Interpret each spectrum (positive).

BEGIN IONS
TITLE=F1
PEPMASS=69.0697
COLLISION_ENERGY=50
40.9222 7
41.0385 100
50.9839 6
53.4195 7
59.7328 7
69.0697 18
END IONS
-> Composition C5H9+; not identified further. Possibly formed in the source. RT = 5.7 min

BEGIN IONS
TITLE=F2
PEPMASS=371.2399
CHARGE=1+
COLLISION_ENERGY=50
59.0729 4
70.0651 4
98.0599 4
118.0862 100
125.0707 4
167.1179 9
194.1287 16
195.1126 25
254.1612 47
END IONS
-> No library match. Formula candidates: C16H31N6O4+, score 0.60. If right, neutral C16H30N6O4, [M+H]+. Under C16H31N6O4+: fragments: 254.1612 C11H20N5O2+, 195.1126 C10H15N2O2+, 194.1287 C10H16N3O+, 167.1179 C9H15N2O+, 125.0707 C6H9N2O+, 118.0862 C5H12NO2+. RT = 5.8 min

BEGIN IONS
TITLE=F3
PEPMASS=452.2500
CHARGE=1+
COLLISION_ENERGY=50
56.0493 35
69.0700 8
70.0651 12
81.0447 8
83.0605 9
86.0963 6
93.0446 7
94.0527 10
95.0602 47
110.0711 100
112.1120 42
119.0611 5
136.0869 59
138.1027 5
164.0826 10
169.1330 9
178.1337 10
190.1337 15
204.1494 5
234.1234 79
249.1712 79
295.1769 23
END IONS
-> Tentative composition C21H34N5O6+. This scan alone may not settle the call. RT = 5.8 min

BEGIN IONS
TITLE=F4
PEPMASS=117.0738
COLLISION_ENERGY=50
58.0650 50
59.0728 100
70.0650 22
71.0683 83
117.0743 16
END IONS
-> Likely Proline, O=C(O)C1CCCN1 (C5H9NO2, [M+H]+). Likely class: Carboxylic acids and derivatives. The selected precursor is its M+1 isotope peak. RT = 5.8 min

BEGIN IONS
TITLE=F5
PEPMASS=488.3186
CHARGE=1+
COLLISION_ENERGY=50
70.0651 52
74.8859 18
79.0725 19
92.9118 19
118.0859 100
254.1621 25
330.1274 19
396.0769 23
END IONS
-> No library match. Formula candidates: C29H46NO3S+, score 0.55. If right, neutral C29H45NO3S, [M+H]+. Under C29H46NO3S+: fragments: 118.0859 C5H12NO2+, 70.0651 C4H8N+. RT = 5.8 min

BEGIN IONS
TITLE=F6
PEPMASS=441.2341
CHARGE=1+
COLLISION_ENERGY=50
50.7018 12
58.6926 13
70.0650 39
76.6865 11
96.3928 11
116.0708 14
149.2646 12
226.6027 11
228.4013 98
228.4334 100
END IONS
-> Composition C20H33N4O7+; not identified further. This scan alone may not settle the call. Much of the strong signal is not assigned to this ion. RT = 5.8 min

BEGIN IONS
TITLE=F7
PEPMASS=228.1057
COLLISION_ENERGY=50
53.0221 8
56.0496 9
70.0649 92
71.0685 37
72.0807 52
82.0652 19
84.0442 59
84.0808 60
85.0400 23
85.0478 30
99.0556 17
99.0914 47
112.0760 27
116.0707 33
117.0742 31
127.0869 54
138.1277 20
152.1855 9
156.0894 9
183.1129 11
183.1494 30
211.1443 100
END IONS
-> Composition C10H15N2O4+; not identified further. The selected precursor is its M+1 isotope peak. The spectrum may be mixed. RT = 5.8 min

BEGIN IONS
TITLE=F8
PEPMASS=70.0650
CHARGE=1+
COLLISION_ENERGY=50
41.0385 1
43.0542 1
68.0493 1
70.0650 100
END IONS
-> Assigned ions: 43.0542 C3H7+, 41.0385 C3H5+. Composition C4H8N+; not identified further. Possibly formed in the source. RT = 5.8 min

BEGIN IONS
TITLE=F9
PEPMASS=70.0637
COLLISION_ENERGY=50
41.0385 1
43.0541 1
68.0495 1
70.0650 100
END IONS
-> Tentative composition C4H8N+. RT = 5.8 min

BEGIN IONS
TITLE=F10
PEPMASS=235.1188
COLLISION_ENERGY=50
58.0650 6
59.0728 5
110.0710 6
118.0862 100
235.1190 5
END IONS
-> Likely Cyclo(his-pro), O=C1C(Cc2cnc[nH]2)N=C(O)C2CCCN12 (C11H14N4O2, [M+H]+). Likely class: Carboxylic acids and derivatives. This scan alone may not settle the call. The spectrum may be mixed. RT = 5.8 min.
Candidates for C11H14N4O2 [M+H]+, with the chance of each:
  Cyclo(his-pro), O=C1C(Cc2cnc[nH]2)N=C(O)C2CCCN12 81%
  none of these 19%

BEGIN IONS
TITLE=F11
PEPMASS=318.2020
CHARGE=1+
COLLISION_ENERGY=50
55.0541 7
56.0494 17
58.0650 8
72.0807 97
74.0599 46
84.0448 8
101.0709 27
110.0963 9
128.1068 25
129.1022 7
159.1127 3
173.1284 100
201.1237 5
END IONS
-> Fragments: 173.1284 C8H17N2O2+, 128.1068 C7H14NO+, 101.0709 C4H9N2O+, 74.0599 C3H8NO+, 72.0807 C4H10N+, 56.0494 C3H6N+. Tentatively Thr-Val-Val, CC(C)C(NC(=O)C(NC(=O)C(N)C(C)O)C(C)C)C(=O)O or a related isomer (C14H27N3O5, [M+H]+). Likely class: Polypeptides. RT = 5.8 min.
Candidates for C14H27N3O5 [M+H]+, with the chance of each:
  Thr-Val-Val, CC(C)C(NC(=O)C(NC(=O)C(N)C(C)O)C(C)C)C(=O)O 59%
  none of these 41%

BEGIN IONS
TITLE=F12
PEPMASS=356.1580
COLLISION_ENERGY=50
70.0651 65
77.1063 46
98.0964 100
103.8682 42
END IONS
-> Tentatively Thr-Val-Val, CC(C)C(NC(=O)C(NC(=O)C(N)C(C)O)C(C)C)C(=O)O or a related isomer (C14H27N3O5, [M+K]+). Another ion of the same compound would help confirm this. RT = 5.8 min

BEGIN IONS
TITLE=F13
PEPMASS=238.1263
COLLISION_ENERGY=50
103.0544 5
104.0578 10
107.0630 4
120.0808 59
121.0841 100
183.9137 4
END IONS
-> Composition C12H17N2O3+; not identified further. The selected precursor is its M+1 isotope peak. RT = 5.8 min

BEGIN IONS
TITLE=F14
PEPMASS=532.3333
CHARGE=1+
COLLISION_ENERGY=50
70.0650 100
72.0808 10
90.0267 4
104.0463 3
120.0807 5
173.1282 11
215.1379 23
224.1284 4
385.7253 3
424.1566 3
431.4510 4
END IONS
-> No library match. Formula: undetermined. Small ions: 173.1282 C8H17N2O2+, 72.0808 C4H10N+, 70.0650 C4H8N+. RT = 5.8 min

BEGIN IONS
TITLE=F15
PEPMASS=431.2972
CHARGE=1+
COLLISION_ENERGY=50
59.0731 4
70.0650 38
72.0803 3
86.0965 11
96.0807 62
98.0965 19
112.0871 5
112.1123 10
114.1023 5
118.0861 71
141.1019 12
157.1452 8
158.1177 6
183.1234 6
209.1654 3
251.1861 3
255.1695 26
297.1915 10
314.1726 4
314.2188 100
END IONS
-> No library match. Formula candidates: C19H39N6O5+, score 0.21. Small ions: 118.0861 C5H12NO2+, 96.0807 C6H10N+, 70.0650 C4H8N+. RT = 5.8 min

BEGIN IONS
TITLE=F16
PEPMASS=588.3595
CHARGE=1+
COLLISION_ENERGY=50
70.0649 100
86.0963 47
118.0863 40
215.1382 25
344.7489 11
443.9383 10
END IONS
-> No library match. Formula candidates: C26H54NO13+, score 0.15. Small ions: 118.0863 C5H12NO2+, 86.0963 C5H12N+, 70.0649 C4H8N+. RT = 5.9 min

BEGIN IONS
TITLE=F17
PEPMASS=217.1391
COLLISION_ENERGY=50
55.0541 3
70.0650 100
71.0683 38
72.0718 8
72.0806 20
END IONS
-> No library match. Formula: undetermined. The spectrum may be mixed. RT = 5.9 min

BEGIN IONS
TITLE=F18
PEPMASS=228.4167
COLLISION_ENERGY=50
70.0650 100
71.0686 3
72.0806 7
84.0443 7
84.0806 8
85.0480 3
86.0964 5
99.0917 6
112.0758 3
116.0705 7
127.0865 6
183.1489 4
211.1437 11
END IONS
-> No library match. Formula: undetermined. The spectrum may be mixed. RT = 5.9 min

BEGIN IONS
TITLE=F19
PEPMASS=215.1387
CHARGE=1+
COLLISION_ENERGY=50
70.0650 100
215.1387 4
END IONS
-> Tentatively H-Pro-Val-OH, CC(C)C(NC(=O)C1CCCN1)C(=O)O or a related isomer (C10H18N2O3, [M+H]+). Likely class: Carboxylic acids and derivatives. This scan alone may not settle the call. RT = 5.9 min.
Candidates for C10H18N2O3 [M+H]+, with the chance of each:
  H-Pro-Val-OH, CC(C)C(NC(=O)C1CCCN1)C(=O)O 61%
  none of these 39%

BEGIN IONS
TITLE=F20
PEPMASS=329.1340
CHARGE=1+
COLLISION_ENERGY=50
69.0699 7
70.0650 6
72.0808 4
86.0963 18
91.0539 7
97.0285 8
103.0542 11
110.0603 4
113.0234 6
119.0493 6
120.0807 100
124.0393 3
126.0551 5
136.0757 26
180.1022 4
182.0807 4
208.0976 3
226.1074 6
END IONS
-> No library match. Formula candidates: C14H21N2O7+, score 0.82. If right, neutral C14H20N2O7, [M+H]+. Under C14H21N2O7+: fragment formulas: 136.0757 C8H10NO+, 120.0807 C8H10N+, 103.0542 C8H7+, 86.0963 C5H12N+. RT = 5.9 min

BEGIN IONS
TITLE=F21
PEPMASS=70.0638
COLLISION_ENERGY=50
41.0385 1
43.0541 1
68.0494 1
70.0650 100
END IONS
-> Fragments: 43.0541 C3H7+, 41.0385 C3H5+. Tentative composition C4H8N+. RT = 5.9 min

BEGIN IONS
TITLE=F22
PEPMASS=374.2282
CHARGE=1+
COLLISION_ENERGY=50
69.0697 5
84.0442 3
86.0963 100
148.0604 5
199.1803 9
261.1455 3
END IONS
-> Fragments: 199.1803 C11H23N2O+, 86.0963 C5H12N+, 69.0697 C5H9+. Tentatively Ile-Ile-Glu, CCC(C)C(N)C(=O)NC(C(=O)NC(CCC(=O)O)C(=O)O)C(C)CC or a related isomer (C17H31N3O6, [M+H]+). RT = 5.9 min.
Candidates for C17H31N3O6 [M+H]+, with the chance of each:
  Ile-Ile-Glu, CCC(C)C(N)C(=O)NC(C(=O)NC(CCC(=O)O)C(=O)O)C(C)CC 16%
  Leu-Leu-Glu, CC(C)CC(N)C(=O)NC(CC(C)C)C(=O)NC(CCC(=O)O)C(=O)O 10%
  Ile-Leu-Glu, CCC(C)C(N)C(=O)NC(CC(C)C)C(=O)NC(CCC(=O)O)C(=O)O 7%
  Leu-Ile-Glu, CCC(C)C(NC(=O)C(N)CC(C)C)C(=O)NC(CCC(=O)O)C(=O)O 5%
  none of these 62%

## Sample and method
Species: Escherichia coli
Acquired on: Thermo Orbitrap Exploris 240
Sample metadata: material: culture supernatant; dose: 4x MIC; time: 0 h; strain: clinical isolate
Title: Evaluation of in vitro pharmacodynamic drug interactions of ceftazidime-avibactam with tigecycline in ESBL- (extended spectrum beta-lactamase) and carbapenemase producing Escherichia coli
